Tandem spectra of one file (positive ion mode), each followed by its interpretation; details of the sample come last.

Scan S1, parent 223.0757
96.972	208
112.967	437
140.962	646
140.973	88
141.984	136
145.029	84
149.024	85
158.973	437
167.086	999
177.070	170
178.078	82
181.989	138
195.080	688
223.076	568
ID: Ion formula C15H11O2+; adduct and structure open. Elutes at 661 s.

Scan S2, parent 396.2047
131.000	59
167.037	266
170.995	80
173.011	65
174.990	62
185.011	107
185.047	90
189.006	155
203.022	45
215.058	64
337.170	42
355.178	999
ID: Likely metal adduct ion. Confidence 0.59. Elutes at 672 s.

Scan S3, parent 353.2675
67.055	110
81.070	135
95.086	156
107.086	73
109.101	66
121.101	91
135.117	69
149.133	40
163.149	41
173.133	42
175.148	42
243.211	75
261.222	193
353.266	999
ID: No confident formula. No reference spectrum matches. Elutes at 684 s.

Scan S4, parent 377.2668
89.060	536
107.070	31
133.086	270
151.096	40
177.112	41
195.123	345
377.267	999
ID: Likely the lipid MG 18:2 (C21H38O4, [M+Na]+). Another ion of the same compound would help confirm this. Confidence 0.78. Elutes at 701 s.
Peak assignments: 107.070 = C4H11O3+; 151.096 = C6H15O4+; 377.267 = C21H38NaO4+ precursor

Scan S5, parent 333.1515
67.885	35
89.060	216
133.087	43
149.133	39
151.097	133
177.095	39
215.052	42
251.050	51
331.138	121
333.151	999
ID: No confident formula. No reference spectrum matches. Elutes at 701 s.

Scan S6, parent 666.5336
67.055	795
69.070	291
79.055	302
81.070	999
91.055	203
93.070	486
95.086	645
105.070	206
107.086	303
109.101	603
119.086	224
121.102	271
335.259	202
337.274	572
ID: No confident formula. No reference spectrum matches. Elutes at 777 s.

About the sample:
Mass spectrometer: Q Exactive
Material: Burger
Extract: methanol-water 1:1
Method: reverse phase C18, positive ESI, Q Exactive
Project: Burger ingredients common human diet
Keywords: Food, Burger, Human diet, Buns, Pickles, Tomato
